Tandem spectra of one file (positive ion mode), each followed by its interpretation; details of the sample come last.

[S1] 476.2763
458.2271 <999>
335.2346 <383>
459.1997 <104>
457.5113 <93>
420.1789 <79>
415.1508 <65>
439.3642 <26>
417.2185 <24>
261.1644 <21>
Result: Ion formula C23H43NO7P+; adduct and structure open. This scan alone may not settle the call. Some main peaks are unassigned, so the spectrum may be mixed. RT 381 s.

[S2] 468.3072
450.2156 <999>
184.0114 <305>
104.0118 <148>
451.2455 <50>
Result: Ion formula C22H47NO7P+; adduct and structure open. This scan alone may not settle the call. Some main peaks are unassigned, so the spectrum may be mixed. RT 383 s.

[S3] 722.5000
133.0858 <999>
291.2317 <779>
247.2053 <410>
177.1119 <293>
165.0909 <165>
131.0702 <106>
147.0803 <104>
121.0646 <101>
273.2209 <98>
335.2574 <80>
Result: Tentatively CCCCCCCCCc1ccc(OCCOCCOCCOCCOCCOCCOCCOCCOCCOCCOCCO)cc1 or a related isomer (C37H68O12, [M+NH4]+). Estimated probability 0.53. RT 384 s.
Candidates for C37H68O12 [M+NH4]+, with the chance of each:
  CCCCCCCCCc1ccc(OCCOCCOCCOCCOCCOCCOCCOCCOCCOCCOCCO)cc1, p=39%
  CCCCCCC(C)(C)c1ccc(OCCOCCOCCOCCOCCOCCOCCOCCOCCOCCOCCO)cc1, p=5%
  CCC(C)CCC(CC)c1ccc(OCCOCCOCCOCCOCCOCCOCCOCCOCCOCCOCCO)cc1, p=5%
  CCCCCC(C)(CC)c1ccc(OCCOCCOCCOCCOCCOCCOCCOCCOCCOCCOCCO)cc1, p=4%
  not listed, p=47%
Assigned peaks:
  335.2574 C21H35O3+
  291.2317 C19H31O2+
  273.2209 C19H29O+
  247.2053 C17H27O+
  177.1119 C8H17O4+
  165.0909 C10H13O2+
  147.0803 C10H11O+
  133.0858 C6H13O3+
  131.0702 C6H11O3+
  121.0646 C8H9O+

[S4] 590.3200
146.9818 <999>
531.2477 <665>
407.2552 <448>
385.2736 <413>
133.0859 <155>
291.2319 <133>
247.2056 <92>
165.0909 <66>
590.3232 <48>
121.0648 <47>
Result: Probably LPC 22:6, C30H50NO7P, as [M+Na]+. Estimated probability 0.76. RT 385 s.
Assigned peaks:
  590.3232 precursor
  531.2477 C27H41NaO7P+ (C3H9N lost)
  385.2736 C25H37O3+
  291.2319 C19H31O2+
  247.2056 C17H27O+
  165.0909 C10H13O2+
  146.9818 C2H5NaO4P+
  121.0648 C8H9O+

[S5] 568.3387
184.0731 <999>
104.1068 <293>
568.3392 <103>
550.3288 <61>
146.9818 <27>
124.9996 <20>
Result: Probably LPC 22:6, C30H50NO7P, as [M+H]+. Estimated probability 0.84. RT 388 s.
Assigned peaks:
  568.3392 precursor
  550.3288 C30H49NO6P+ (H2O lost)
  184.0731 C5H15NO4P+
  104.1068 C5H14NO+

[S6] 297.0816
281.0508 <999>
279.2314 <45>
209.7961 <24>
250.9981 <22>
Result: Reads as siloxane background ion. This scan alone may not settle the call. Estimated probability 0.93. RT 390 s.

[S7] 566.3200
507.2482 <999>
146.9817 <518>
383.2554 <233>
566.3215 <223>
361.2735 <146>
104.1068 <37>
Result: Probably LPC 20:4, C28H50NO7P, as [M+Na]+. Estimated probability 0.85. RT 390 s.
Assigned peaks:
  566.3215 precursor
  507.2482 C25H41NaO7P+ (C3H9N lost)
  361.2735 C23H37O3+
  146.9817 C2H5NaO4P+

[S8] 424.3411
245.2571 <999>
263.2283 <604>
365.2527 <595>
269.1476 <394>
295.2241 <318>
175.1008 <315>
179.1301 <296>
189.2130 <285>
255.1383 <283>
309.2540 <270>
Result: Best ion formula, uncertain: C25H46NO4+. This scan alone may not settle the call. RT 396 s.

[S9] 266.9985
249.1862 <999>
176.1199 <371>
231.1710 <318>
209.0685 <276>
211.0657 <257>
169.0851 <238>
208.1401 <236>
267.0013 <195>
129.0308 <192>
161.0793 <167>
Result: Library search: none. Formula: undetermined. RT 397 s.

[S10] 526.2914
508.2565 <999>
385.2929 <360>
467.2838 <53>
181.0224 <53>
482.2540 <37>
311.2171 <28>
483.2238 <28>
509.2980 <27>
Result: Best ion formula, uncertain: C27H45NO7P+. This scan alone may not settle the call. Estimated probability 0.71. RT 404 s.
Assigned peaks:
  508.2565 C27H41O7P+•

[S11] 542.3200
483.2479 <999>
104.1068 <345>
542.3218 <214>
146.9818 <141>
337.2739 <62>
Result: Ion C26H50NNaO7P+, likely [M+Na]+ of C26H50NO7P; structure open. Estimated probability 0.99. RT 406 s.
Assigned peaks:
  542.3218 precursor
  483.2479 C23H41NaO7P+ (C3H9N lost)
  337.2739 C21H37O3+
  146.9818 C2H5NaO4P+
  104.1068 C5H14NO+

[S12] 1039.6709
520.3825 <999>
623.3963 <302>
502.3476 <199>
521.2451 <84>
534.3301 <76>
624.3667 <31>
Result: Best ion formula, uncertain: C52H101N2O14P2+. This scan alone may not settle the call. Some main peaks are unassigned, so the spectrum may be mixed. RT 409 s.

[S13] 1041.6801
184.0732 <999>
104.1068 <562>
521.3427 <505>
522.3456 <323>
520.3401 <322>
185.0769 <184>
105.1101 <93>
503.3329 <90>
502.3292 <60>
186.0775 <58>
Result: Best ion formula, uncertain: C52H101N2O14P2+. The selected precursor is its M+2 isotope peak. Estimated probability 0.53. RT 411 s.

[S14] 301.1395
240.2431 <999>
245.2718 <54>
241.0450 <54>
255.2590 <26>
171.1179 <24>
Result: Ion formula C16H22NaO4+; adduct and structure open. This ion alone may not settle the call. RT 417 s.

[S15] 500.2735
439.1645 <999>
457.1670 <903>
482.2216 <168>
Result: Ion formula C23H44NNaO7P+; adduct and structure open. This scan alone may not settle the call. Some main peaks are unassigned, so the spectrum may be mixed. RT 422 s.

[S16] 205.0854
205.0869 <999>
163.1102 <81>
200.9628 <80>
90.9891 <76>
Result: Best ion formula, uncertain: C12H13O3+. RT 430 s.

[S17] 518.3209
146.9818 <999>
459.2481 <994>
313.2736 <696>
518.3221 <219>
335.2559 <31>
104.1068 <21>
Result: A weak lead: LPC 16:0, C24H50NO7P, [M+Na]+. Estimated probability 0.64. RT 432 s.
Assigned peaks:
  518.3221 precursor
  459.2481 C21H41NaO7P+ (C3H9N lost)
  313.2736 C19H37O3+
  146.9818 C2H5NaO4P+

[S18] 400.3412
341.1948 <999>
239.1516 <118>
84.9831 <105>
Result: Ion formula C23H46NO4+; adduct and structure open. Some main peaks are unassigned, so the spectrum may be mixed. RT 434 s.

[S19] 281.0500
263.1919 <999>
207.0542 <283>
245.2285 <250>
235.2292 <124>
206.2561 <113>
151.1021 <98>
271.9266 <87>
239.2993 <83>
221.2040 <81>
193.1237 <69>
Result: Best ion formula, uncertain: C20H10P+. May be an in-source fragment. Some main peaks are unassigned, so the spectrum may be mixed. RT 446 s.

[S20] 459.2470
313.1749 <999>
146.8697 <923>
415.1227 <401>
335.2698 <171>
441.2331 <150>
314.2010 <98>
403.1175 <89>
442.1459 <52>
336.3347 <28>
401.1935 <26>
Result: Best ion formula, uncertain: C25H35N2O6+. RT 454 s.

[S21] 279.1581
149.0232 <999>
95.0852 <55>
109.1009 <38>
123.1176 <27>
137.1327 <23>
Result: Tentatively Dibutyl phthalate, CCCCOC(=O)c1ccccc1C(=O)OCCCC or a related isomer (C16H22O4, [M+H]+). Estimated probability 0.52. RT 457 s.
Candidates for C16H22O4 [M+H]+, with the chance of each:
  Dibutyl phthalate, CCCCOC(=O)c1ccccc1C(=O)OCCCC, p=52%
  Diisobutyl phthalate, CC(C)COC(=O)c1ccccc1C(=O)OCC(C)C, p=7%
  MEHP, CCCCC(CC)COC(=O)c1ccccc1C(=O)O, p=5%
  not listed, p=36%
Assigned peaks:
  149.0232 C8H5O3+ (C8H18O lost)
  95.0852 C7H11+ (C9H12O4 lost)

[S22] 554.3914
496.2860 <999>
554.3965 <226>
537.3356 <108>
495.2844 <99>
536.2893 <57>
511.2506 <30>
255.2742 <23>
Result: Best ion formula, uncertain: C26H57N3O7P+. This scan alone may not settle the call. Some main peaks are unassigned, so the spectrum may be mixed. RT 460 s.

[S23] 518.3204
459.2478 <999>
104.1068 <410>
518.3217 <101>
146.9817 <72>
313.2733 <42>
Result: Probably LPC 16:0, C24H50NO7P, as [M+Na]+. Estimated probability 0.73. RT 461 s.
Assigned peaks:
  518.3217 precursor
  459.2478 C21H41NaO7P+ (C3H9N lost)
  313.2733 C19H37O3+
  146.9817 C2H5NaO4P+
  104.1068 C5H14NO+

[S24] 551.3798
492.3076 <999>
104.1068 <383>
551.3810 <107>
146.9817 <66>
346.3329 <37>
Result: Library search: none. Formula: undetermined. Precursor loses C3H9N to 492.3076. Low-mass fragments fit 104.1068 C5H14NO+. RT 462 s.

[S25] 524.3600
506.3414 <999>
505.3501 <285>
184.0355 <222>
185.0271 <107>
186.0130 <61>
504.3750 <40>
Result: Best ion formula, uncertain: C26H53NO7P+. The selected precursor is its M+2 isotope peak. RT 465 s.

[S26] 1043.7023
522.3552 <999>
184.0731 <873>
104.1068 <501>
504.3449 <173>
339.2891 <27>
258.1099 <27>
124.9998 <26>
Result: Ion formula C52H105N2O14P2+; adduct and structure open. Estimated probability 0.99. RT 467 s.
Assigned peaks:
  184.0731 C5H15NO4P+
  104.1068 C5H14NO+

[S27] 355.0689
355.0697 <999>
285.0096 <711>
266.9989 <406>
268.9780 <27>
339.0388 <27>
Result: Reads as siloxane background ion. Estimated probability 0.95. RT 469 s.

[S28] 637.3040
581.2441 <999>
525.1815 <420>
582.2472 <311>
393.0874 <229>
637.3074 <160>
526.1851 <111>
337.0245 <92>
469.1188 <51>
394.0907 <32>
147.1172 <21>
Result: Best ion formula, uncertain: C33H51O8P2+. Estimated probability 0.58. RT 469 s.
Candidates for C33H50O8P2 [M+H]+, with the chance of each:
  CC(C)(C)c1ccc(OP2(=O)OCC3(CO2)COP(=O)(Oc2ccc(C(C)(C)C)cc2C(C)(C)C)OC3)c(C(C)(C)C)c1, p=47%
  not listed, p=53%
Assigned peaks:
  637.3074 precursor
  581.2441 C29H43O8P2+ (C4H8 lost)
  525.1815 C25H35O8P2+ (C8H16 lost)
  469.1188 C21H27O8P2+ (C12H24 lost)

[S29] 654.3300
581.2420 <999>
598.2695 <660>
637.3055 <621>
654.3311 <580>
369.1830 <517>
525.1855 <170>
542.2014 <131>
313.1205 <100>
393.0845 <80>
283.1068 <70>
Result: Best ion formula, uncertain: C33H54NO8P2+. This scan alone may not settle the call. Estimated probability 0.77. RT 470 s.
Assigned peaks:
  654.3311 precursor
  637.3055 C33H51O8P2+ (NH3 lost)
  598.2695 C29H46NO8P2+ (C4H8 lost)
  581.2420 C29H43O8P2+ (C4H11N lost)
  393.0845 C15H23O8P2+
  369.1830 C19H30O5P+
  313.1205 C15H22O5P+

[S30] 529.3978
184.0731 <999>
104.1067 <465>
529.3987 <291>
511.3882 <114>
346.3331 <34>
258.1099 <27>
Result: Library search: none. Tentative formulas, best first: C32H53N2O4+ (score 0.83, explains 89%); C25H58N2O7P+ (score 0.15, explains 100%). The first would be C32H52N2O4 as [M+H]+. Under C32H53N2O4+: peaks explained: 511.3882 C32H51N2O3+, 104.1067 C5H14NO+. Precursor loses H2O to 511.3882. RT 473 s.

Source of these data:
Species: Homo sapiens
Instrument: LTQ Velos ETD
Study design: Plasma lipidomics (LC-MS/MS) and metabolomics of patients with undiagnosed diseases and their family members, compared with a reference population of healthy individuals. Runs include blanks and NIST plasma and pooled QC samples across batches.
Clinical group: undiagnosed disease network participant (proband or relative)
Method: LC-MS/MS lipidomics, positive mode
Material: blood plasma
Project: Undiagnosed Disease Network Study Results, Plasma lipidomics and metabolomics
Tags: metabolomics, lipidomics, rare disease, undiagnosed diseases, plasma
